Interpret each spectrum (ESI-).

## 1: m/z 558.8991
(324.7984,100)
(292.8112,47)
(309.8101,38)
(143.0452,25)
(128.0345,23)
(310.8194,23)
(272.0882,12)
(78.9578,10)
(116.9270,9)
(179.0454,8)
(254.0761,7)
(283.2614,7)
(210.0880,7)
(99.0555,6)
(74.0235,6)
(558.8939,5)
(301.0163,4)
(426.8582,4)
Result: Reads as inorganic or metal-containing ion. (p = 0.80).

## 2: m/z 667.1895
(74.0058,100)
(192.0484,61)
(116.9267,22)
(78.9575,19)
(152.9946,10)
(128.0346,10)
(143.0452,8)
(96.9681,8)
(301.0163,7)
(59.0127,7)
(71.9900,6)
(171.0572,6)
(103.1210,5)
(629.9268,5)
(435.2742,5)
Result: Tentative composition C32H35N4O8S2-. (p = 0.53).
Ranked candidates for C32H36N4O8S2 [M-H]-: CC1(C)SC2C(NC(=O)Cc3ccccc3)C(=O)N2C1C(=O)N1C(C(NC(=O)Cc2ccccc2)C(=O)O)SC(C)(C)C1C(=O)O 35%; other 65%
Peak assignments: 59.0127 = C2H3O2-; 71.9900 = C2H2NS-; 74.0058 = C2H4NS-; 128.0346 = C5H6NO3-; 143.0452 = C5H7N2O3-

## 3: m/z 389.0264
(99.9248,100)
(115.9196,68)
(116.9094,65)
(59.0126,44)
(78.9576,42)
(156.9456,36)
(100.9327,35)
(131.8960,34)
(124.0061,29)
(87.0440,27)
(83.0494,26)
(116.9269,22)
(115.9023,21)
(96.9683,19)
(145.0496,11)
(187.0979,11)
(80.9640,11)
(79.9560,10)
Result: Reads as inorganic or metal-containing ion. (p = 0.80).

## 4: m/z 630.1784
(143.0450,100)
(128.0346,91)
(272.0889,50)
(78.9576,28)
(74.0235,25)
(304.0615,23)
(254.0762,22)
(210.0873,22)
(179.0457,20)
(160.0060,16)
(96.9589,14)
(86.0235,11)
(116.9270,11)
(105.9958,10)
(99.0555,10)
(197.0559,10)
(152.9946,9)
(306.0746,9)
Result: By mass alone: 143.0450 C5H7N2O3-, 128.0346 C5H6NO3-, 99.0555 C4H7N2O-, 86.0235 C3H4NO2-, 74.0235 C2H4NO2-. Often a marker: 74.0235 (glycinate); isomers are possible.

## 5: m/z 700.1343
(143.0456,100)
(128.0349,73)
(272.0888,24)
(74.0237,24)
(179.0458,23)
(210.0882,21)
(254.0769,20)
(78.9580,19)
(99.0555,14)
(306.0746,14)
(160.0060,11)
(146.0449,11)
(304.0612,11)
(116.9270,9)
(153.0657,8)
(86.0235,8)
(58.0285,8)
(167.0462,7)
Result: By mass alone: 153.0657 C7H9N2O2-, 146.0449 C5H8NO4-, 143.0456 C5H7N2O3-, 128.0349 C5H6NO3-, 99.0555 C4H7N2O-, 86.0235 C3H4NO2-, 74.0237 C2H4NO2-. Often a marker: 74.0237 (glycinate); isomers are possible. Formula candidates: C38H22F3N5O4P- (96% of fragment height).

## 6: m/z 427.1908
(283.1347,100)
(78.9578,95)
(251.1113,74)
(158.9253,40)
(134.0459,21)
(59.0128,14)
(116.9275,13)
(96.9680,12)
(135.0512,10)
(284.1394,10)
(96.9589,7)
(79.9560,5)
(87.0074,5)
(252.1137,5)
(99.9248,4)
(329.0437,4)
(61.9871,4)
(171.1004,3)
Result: By mass alone: 87.0074 C3H3O3-, 59.0128 C2H3O2-.

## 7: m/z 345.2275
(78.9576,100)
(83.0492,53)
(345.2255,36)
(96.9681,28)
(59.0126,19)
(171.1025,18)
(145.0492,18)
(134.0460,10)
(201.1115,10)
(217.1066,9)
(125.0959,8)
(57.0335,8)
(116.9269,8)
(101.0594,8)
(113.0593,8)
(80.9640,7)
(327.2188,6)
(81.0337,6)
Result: Ion formula C18H33O6-; adduct and structure open.

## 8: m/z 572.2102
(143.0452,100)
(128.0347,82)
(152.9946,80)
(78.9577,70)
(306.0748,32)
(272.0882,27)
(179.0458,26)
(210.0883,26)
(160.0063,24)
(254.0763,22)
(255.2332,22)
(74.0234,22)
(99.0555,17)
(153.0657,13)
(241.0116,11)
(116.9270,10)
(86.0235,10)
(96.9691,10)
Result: By mass alone: 153.0657 C7H9N2O2-, 143.0452 C5H7N2O3-, 128.0347 C5H6NO3-, 99.0555 C4H7N2O-, 86.0235 C3H4NO2-.

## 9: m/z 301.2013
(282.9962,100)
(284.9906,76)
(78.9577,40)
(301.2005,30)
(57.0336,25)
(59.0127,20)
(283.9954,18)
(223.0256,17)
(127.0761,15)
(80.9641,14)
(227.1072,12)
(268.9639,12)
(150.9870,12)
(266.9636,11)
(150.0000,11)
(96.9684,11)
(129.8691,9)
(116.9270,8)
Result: Tentative composition C16H29O5-. Some main peaks are unassigned, so the spectrum may be mixed.

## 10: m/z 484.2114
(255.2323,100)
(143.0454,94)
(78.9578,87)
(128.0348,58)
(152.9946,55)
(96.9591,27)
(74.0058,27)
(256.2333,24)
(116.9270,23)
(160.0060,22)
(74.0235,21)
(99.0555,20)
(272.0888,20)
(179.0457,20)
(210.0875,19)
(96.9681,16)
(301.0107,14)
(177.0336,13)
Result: By mass alone: 143.0454 C5H7N2O3-, 128.0348 C5H6NO3-, 99.0555 C4H7N2O-, 74.0235 C2H4NO2-. Often a marker: 74.0235 (glycinate); isomers are possible.

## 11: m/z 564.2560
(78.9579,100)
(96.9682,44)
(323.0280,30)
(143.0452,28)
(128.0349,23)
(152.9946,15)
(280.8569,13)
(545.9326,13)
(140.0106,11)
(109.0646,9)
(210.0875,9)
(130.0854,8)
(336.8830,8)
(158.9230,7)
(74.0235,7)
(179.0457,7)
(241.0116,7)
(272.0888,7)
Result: By mass alone: 143.0452 C5H7N2O3-, 128.0349 C5H6NO3-, 74.0235 C2H4NO2-.

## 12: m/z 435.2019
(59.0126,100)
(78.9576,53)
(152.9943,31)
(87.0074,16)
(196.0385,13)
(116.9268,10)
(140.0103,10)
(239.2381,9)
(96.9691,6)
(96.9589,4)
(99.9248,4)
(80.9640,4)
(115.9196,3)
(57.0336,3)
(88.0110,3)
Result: Tentative composition C23H31O8-. (p = 0.78).
Peak assignments: 59.0126 = C2H3O2-; 87.0074 = C3H3O3-; 140.0103 = C6H4O4-•

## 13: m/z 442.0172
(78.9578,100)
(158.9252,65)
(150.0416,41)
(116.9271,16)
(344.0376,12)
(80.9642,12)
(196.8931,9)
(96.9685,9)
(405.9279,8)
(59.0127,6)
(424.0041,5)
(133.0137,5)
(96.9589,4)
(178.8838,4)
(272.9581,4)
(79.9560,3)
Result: [M-H]- of C10H15N5O11P2, probably Guanosine diphosphate, Nc1nc(=O)c2ncn(C3OC(COP(=O)(O)OP(=O)(O)O)C(O)C3O)c2[nH]1. (p = 0.81).
Ranked candidates for C10H15N5O11P2 [M-H]-: Guanosine diphosphate, Nc1nc(=O)c2ncn(C3OC(COP(=O)(O)OP(=O)(O)O)C(O)C3O)c2[nH]1 81%; other 19%
Peak assignments: 59.0127 = C2H3O2-; 78.9578 = O3P- metaphosphate; 96.9685 = H2O4P- dihydrogen phosphate; 150.0416 = C5H4N5O-; 344.0376 = C10H11N5O7P- (H3PO4 lost); 424.0041 = C10H12N5O10P2- (H2O lost)

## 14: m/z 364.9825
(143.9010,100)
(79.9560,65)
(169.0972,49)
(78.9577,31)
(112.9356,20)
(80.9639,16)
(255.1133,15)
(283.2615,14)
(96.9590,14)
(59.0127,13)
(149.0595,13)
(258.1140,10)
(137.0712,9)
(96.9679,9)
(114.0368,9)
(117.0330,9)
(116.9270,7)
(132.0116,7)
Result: By mass alone: 137.0712 C7H9N2O-, 59.0127 C2H3O2-.

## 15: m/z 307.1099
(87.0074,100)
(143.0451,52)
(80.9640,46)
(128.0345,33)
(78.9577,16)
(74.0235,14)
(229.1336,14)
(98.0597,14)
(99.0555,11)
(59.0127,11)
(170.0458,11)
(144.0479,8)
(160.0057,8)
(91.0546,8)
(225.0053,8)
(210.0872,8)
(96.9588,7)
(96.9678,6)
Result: Tentative composition C15H19N2O3S-. (p = 0.51).
Ranked candidates for C15H20N2O3S [M-H]-: benzylpenilloic acid, CC1(C)SC(CNC(=O)Cc2ccccc2)NC1C(=O)O 32%; other 68%
Peak assignments: 59.0127 = C2H3O2-; 74.0235 = C2H4NO2-; 80.9640 = HO3S-; 87.0074 = C3H3O3-; 91.0546 = C7H7-; 98.0597 = C5H8NO-; 99.0555 = C4H7N2O-; 128.0345 = C5H6NO3-; 143.0451 = C5H7N2O3-; 160.0057 = C5H6NO3S-; 229.1336 = C14H17N2O- (CH2O2S lost)

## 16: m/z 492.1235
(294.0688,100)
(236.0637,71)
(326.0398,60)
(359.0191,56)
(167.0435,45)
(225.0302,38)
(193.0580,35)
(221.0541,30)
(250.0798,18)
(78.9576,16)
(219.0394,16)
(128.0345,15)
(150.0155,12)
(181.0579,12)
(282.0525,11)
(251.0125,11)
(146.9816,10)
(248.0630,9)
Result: By mass alone: 128.0345 C5H6NO3-.

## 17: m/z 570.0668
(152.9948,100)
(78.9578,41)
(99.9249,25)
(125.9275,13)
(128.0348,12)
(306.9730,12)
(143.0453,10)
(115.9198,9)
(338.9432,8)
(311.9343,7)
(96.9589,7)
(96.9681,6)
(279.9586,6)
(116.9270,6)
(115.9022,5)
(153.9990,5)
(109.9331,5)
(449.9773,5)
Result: Reads as inorganic or metal-containing ion. (p = 0.65).

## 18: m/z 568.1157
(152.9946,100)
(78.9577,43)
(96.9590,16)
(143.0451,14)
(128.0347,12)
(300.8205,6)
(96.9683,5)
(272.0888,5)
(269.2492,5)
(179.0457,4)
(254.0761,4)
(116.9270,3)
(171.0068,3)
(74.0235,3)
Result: By mass alone: 143.0451 C5H7N2O3-, 128.0347 C5H6NO3-.

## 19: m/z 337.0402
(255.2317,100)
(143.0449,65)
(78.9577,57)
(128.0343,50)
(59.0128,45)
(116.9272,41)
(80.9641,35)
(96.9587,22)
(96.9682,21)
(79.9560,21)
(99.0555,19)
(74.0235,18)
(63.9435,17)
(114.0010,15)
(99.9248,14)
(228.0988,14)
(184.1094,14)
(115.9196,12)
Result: By mass alone: 143.0449 C5H7N2O3-, 128.0343 C5H6NO3-, 99.0555 C4H7N2O-, 74.0235 C2H4NO2-, 59.0128 C2H3O2-. Often a marker: 74.0235 (glycinate); isomers are possible.

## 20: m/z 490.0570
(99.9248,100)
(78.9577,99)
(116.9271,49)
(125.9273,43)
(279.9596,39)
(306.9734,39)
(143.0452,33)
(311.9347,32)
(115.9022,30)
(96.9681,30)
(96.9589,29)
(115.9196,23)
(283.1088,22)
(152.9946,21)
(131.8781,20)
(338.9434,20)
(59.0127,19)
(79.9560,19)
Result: Reads as inorganic or metal-containing ion. (p = 0.65).

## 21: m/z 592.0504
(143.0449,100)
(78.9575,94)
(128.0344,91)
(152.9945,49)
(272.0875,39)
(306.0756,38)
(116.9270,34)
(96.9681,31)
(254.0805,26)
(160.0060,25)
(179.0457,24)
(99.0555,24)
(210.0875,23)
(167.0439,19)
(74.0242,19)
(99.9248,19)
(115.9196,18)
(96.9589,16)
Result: By mass alone: 143.0449 C5H7N2O3-, 128.0344 C5H6NO3-, 99.0555 C4H7N2O-, 74.0242 C2H4NO2-. Often a marker: 74.0242 (glycinate); isomers are possible.

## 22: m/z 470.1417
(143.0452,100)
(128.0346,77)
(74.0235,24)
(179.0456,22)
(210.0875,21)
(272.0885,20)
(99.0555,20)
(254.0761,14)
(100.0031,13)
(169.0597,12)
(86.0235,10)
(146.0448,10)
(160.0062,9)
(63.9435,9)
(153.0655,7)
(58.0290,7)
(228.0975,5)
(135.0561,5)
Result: By mass alone: 146.0448 C5H8NO4-, 143.0452 C5H7N2O3-, 128.0346 C5H6NO3-, 100.0031 C3H2NO3-, 99.0555 C4H7N2O-, 86.0235 C3H4NO2-, 74.0235 C2H4NO2-, 58.0290 C2H4NO-. Often a marker: 74.0235 (glycinate); isomers are possible. Formula candidates: C20H28N3O6S2- (96% of fragment height).

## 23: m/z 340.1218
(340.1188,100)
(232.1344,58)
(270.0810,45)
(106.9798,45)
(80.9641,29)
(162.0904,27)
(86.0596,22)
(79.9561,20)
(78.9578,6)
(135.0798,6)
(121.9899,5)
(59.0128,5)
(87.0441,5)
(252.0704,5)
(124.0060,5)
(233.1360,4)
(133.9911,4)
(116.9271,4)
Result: Tentative composition C16H22NO5S-. (p = 0.65).
Peak assignments: 59.0128 = C2H3O2-; 80.9641 = HO3S-; 86.0596 = C4H8NO-; 87.0441 = C4H7O2-; 106.9798 = C2H3O3S-; 121.9899 = C2H4NO3S-; 124.0060 = C2H6NO3S-; 133.9911 = C3H4NO3S-; 135.0798 = C9H11O-; 162.0904 = C10H12NO-; 340.1188 = C16H22NO5S- precursor

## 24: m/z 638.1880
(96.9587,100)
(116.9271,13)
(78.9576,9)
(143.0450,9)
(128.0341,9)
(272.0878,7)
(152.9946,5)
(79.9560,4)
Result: By mass alone: 143.0450 C5H7N2O3-, 128.0341 C5H6NO3-.

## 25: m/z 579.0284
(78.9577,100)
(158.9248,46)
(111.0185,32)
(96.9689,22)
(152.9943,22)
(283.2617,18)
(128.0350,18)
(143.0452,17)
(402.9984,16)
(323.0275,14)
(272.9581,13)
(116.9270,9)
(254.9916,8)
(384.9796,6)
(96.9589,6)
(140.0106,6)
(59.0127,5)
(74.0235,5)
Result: [M-H]- of C15H22N2O18P2; a weak lead is Uridine 5'-diphosphoglucuronic acid, O=C(O)C1OC(OP(=O)(O)OP(=O)(O)OCC2OC(n3ccc(=O)[nH]c3=O)C(O)C2O)C(O)C(O)C1O or something close to it. Class: Pyrimidine nucleotides. (p = 0.53).
Ranked candidates for C15H22N2O18P2 [M-H]-: Uridine 5'-diphosphoglucuronic acid, O=C(O)C1OC(OP(=O)(O)OP(=O)(O)OCC2OC(n3ccc(=O)[nH]c3=O)C(O)C2O)C(O)C(O)C1O 32%; O=C(OC1C(COP(=O)(O)OP(=O)(O)O)OC(n2ccc(=O)[nH]c2=O)C1O)C(=O)C(O)C(O)C(O)CO 9%; O=CC(O)C(O)C(O)C(O)C(=O)OP(=O)(OCC1OC(n2ccc(=O)[nH]c2=O)C(O)C1O)OP(=O)(O)O 7%; O=CC(O)C(O)C(O)C(OP(=O)(OCC1OC(n2ccc(=O)[nH]c2=O)C(O)C1O)OP(=O)(O)O)C(=O)O 3%; other 49%
Peak assignments: 59.0127 = C2H3O2-; 74.0235 = C2H4NO2-; 78.9577 = O3P-; 96.9689 = H2O4P-; 111.0185 = C4H3N2O2-; 128.0350 = C5H6NO3-; 140.0106 = C2H7NO4P-; 143.0452 = C5H7N2O3-; 152.9943 = C3H6O5P-; 384.9796 = C10H10O14P-

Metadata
Source given for the study: Rattus norvegicus
Instrument: Thermo Q Exactive HF-X Orbitrap
Preparation in this study: Cells washed with PBS, quenched in methanol, extracted with methanol:water 4:1 by freeze-thaw, reconstituted in methanol:water 7:3. HSS T3 reversed-phase UPLC, Q Exactive HF-X, positive and negative ESI, full scan m/z 75-1000 with data-dependent MS2.
This injection: method: negative ion mode, reversed phase HSS T3; chromatography: Reversed phase; ACQUITY UPLC HSS T3 (100 x 2.1mm,1.8um); material: Rat H9C2 cell line
Project: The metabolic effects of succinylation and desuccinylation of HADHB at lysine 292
